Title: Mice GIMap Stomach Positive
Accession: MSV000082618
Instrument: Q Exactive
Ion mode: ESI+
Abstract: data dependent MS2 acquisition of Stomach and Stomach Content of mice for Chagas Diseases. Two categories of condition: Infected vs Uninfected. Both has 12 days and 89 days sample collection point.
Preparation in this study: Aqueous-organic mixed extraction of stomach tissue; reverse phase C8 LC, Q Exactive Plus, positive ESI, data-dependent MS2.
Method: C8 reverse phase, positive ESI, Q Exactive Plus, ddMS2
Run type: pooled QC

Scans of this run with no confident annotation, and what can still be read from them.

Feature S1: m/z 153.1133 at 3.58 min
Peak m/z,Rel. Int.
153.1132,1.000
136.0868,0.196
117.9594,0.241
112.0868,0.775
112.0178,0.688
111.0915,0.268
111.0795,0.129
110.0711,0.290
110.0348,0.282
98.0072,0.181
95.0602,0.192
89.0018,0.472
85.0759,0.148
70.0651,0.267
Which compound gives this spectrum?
Ion formula probably C7H13N4+.
Peak assignments: 70.0651 C4H8N+ loss of C3H5N3 | 85.0759 C4H9N2+ loss of C3H4N2 | 95.0602 C5H7N2+ loss of C2H6N2 | 110.0711 C5H8N3+ loss of C2H5N | 111.0915 C6H11N2+ loss of CH2N2 | 112.0868 C5H10N3+ loss of C2H3N | 136.0868 C7H10N3+ loss of NH3 | 153.1132 precursor

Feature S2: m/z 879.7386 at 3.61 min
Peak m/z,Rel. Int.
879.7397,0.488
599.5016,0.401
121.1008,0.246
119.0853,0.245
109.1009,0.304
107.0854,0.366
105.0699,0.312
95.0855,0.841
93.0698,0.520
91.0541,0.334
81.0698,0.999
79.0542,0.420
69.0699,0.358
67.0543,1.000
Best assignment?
Ion C55H100NaO6+, likely [M+Na]+ of C55H100O6; structure open. Likely class: Glycerolipids.
Peak assignments: 67.0543 C5H7+ | 69.0699 C5H9+ | 79.0542 C6H7+ | 81.0698 C6H9+ | 91.0541 C7H7+ | 93.0698 C7H9+ | 95.0855 C7H11+ | 105.0699 C8H9+ | 107.0854 C8H11+ | 109.1009 C8H13+ | 119.0853 C9H11+ | 121.1008 C9H13+ | 879.7397 precursor

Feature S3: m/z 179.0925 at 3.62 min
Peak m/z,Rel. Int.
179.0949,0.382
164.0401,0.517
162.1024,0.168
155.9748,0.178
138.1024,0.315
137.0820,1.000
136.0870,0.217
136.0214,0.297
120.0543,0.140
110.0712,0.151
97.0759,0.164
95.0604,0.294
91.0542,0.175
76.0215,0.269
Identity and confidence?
Ion C8H11N4O+, likely [M+H]+ of C8H10N4O; structure open. This scan alone may not settle the call.
Structure candidates for C8H10N4O [M+H]+, most likely first: 6% 5-methyl-3-[(5-methylpyrazol-1-yl)methyl]-1,2,4-oxadiazole, Cc1nc(Cn2nccc2C)no1 | 5% 5-methyl-3-[(3-methylpyrazol-1-yl)methyl]-1,2,4-oxadiazole, Cc1ccn(Cc2noc(C)n2)n1 | 4% 5-methyl-3-[(4-methylpyrazol-1-yl)methyl]-1,2,4-oxadiazole, Cc1cnn(Cc2noc(C)n2)c1 | 85% other
Peak assignments: 95.0604 C5H7N2+ loss of C3H4N2O | 97.0759 C5H9N2+ loss of C3H2N2O | 110.0712 C5H8N3+ loss of C3H3NO | 136.0870 C7H10N3+ loss of HNCO | 137.0820 C6H9N4+ loss of C2H2O

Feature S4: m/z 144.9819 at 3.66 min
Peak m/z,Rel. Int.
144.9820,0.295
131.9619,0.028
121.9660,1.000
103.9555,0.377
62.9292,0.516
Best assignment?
Reads as inorganic or metal-containing ion.

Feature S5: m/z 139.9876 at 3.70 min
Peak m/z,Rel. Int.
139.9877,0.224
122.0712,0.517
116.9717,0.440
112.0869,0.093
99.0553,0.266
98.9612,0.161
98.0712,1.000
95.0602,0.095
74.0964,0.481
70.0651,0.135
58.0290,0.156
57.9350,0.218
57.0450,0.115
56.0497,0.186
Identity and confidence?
No confident formula. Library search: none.

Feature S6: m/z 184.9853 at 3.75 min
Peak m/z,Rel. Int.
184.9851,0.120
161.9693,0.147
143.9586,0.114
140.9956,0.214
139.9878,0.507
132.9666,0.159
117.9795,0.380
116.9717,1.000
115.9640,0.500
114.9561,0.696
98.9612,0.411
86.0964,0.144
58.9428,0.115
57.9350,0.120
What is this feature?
Reads as inorganic or metal-containing ion.

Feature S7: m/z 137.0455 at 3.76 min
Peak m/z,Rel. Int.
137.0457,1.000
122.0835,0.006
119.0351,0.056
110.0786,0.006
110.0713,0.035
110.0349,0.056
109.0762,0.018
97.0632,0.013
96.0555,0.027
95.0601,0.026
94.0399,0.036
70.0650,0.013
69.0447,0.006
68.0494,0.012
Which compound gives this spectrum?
Tentatively Hypoxanthine, Oc1ncnc2nc[nH]c12 (C5H4N4O, [M+H]+).

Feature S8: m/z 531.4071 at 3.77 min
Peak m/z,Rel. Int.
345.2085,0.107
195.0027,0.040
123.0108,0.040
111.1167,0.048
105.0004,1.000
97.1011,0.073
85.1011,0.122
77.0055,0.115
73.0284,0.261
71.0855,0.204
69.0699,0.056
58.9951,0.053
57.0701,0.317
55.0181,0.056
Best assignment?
Likely CCCCCCCCCCCCOC(=O)CCSCCC(=O)OCCCCCCC(O)CCCCC or a close isomer (C30H58O5S, [M+H]+). Likely class: Carboxylic acids and derivatives.
Structure candidates for C30H58O5S [M+H]+, most likely first: 30% Didodecyl 3,3'-sulphinylbispropionate, CCCCCCCCCCCCOC(=O)CC[S+]([O-])CCC(=O)OCCCCCCCCCCCC | 5% CCCCCCCCCCCCOC(=O)CCSCCC(=O)OCCCCCCC(O)CCCCC | 4% CCCCCCCCCCCCOC(=O)CCSCC(O)C(=O)OCCCCCCCCCCCC | 3% CC(C)CCCCCCCCCOC(=O)CC[S+]([O-])CCC(=O)OCCCCCCCCCC(C)C (in silico) | 3% CCCCCCCCCCCCOC(=O)CCSCCC(=O)OCCCCCCCCCCCCO (in silico) | 55% other
Peak assignments: 55.0181 C3H3O+ | 57.0701 C4H9+ | 58.9951 C2H3S+ | 69.0699 C5H9+ | 71.0855 C5H11+ | 73.0284 C3H5O2+ | 77.0055 C2H5OS+ | 85.1011 C6H13+ | 97.1011 C7H13+ | 105.0004 C3H5O2S+ | 111.1167 C8H15+ | 345.2085 C18H33O4S+

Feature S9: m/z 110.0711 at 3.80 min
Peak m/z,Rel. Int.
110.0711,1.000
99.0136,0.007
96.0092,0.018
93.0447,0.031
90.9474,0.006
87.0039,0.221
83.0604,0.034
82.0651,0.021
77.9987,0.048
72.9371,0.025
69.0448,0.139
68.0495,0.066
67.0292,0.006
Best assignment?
Ion formula probably C5H8N3+.

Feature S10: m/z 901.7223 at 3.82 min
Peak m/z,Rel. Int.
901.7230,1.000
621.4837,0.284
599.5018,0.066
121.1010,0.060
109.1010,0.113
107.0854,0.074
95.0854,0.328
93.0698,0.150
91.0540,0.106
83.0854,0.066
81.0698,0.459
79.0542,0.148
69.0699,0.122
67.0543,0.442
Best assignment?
Ion formula probably C57H98NaO6+.
Peak assignments: 67.0543 C5H7+ | 69.0699 C5H9+ | 79.0542 C6H7+ | 81.0698 C6H9+ | 83.0854 C6H11+ | 91.0540 C7H7+ | 93.0698 C7H9+ | 95.0854 C7H11+ | 107.0854 C8H11+ | 109.1010 C8H13+ | 121.1010 C9H13+ | 621.4837 C39H66NaO4+ | 901.7230 precursor

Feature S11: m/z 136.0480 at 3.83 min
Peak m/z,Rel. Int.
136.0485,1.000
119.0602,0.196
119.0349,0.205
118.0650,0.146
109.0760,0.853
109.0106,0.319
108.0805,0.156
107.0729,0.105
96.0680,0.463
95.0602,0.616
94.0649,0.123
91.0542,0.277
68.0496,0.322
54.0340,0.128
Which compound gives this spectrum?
Composition C4H7N3NaO+; not identified further. This ion alone may not settle the call.

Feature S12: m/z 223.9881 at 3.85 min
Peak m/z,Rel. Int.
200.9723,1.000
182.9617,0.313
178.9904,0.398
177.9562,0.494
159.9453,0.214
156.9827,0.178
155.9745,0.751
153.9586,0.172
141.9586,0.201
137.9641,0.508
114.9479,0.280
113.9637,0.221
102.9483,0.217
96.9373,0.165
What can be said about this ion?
Reads as inorganic or metal-containing ion.

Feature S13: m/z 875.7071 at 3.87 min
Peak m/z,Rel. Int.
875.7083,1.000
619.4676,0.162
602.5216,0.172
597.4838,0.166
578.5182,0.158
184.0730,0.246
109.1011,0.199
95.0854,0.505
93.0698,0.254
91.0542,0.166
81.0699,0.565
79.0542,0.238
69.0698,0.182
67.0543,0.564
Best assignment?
Fragments with one fitting formula: 109.1011 C8H13+, 95.0854 C7H11+, 93.0698 C7H9+, 91.0542 C7H7+, 81.0699 C6H9+, 79.0542 C6H7+, 69.0698 C5H9+, 67.0543 C5H7+. Commonly read as 91.0542 (benzyl or tropylium), though other structures fit. No confident formula. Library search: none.

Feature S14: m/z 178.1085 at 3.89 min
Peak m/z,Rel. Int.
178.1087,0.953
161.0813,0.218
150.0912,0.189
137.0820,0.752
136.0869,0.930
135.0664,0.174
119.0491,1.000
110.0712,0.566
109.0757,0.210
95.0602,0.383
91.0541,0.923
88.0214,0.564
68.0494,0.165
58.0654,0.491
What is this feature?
Composition C8H12N5+; not identified further.
Peak assignments: 58.0654 C3H8N+ | 68.0494 C4H6N+ | 95.0602 C5H7N2+ loss of C3H5N3 | 109.0757 C6H9N2+ loss of C2H3N3 | 110.0712 C5H8N3+ loss of C3H4N2 | 135.0664 C6H7N4+ loss of C2H5N | 136.0869 C7H10N3+ loss of CH2N2 | 137.0820 C6H9N4+ loss of C2H3N | 161.0813 C8H9N4+ loss of NH3 | 178.1087 precursor

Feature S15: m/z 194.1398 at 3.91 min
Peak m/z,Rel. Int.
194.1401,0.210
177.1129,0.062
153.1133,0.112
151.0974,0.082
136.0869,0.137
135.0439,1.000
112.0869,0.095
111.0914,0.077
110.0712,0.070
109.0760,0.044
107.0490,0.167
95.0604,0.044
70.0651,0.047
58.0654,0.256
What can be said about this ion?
Ion formula probably C9H16N5+.
